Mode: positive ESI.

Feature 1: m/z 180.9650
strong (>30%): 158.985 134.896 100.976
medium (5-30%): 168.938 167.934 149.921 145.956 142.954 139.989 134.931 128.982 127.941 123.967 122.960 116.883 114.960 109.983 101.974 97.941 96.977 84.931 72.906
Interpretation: Reads as inorganic or metal-containing ion. (p = 0.80). RT = 42 s

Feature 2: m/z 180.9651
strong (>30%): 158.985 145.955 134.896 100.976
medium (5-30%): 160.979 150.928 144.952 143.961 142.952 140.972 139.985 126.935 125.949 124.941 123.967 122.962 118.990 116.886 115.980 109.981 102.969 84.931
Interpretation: Reads as inorganic or metal-containing ion. (p = 0.80). RT = 43 s

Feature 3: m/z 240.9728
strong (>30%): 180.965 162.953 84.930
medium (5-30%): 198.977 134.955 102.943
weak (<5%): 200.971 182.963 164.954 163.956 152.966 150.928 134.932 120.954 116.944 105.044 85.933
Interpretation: Reads as inorganic or metal-containing ion. (p = 0.80). RT = 44 s

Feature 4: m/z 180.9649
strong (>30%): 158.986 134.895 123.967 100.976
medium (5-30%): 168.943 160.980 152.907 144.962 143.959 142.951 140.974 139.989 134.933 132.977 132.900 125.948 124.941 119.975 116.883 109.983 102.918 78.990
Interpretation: Reads as inorganic or metal-containing ion. (p = 0.80). RT = 46 s

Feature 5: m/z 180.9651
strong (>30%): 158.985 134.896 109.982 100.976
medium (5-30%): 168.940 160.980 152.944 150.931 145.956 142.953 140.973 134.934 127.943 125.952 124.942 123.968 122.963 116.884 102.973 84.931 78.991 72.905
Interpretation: Reads as inorganic or metal-containing ion. (p = 0.80). RT = 48 s

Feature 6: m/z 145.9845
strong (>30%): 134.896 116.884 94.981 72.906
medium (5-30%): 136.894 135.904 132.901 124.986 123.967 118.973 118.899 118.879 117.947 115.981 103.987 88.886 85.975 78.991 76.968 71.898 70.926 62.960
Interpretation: Reads as inorganic or metal-containing ion. (p = 0.80). RT = 52 s

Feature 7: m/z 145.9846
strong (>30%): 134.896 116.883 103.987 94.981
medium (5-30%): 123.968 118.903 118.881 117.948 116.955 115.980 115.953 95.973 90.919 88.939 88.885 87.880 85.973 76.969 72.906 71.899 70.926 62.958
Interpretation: Reads as inorganic or metal-containing ion. (p = 0.80). RT = 54 s

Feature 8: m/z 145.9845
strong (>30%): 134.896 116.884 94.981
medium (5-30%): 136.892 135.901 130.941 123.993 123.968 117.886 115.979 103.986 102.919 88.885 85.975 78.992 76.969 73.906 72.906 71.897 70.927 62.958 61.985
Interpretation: Reads as inorganic or metal-containing ion. (p = 0.80). RT = 55 s

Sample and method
Sample origin: Cyanobacteria
MS platform: maXis
Method: C18 reversed phase, ESI, maXis Q-TOF
Project: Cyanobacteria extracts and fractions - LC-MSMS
Tags: Cyanobacteria
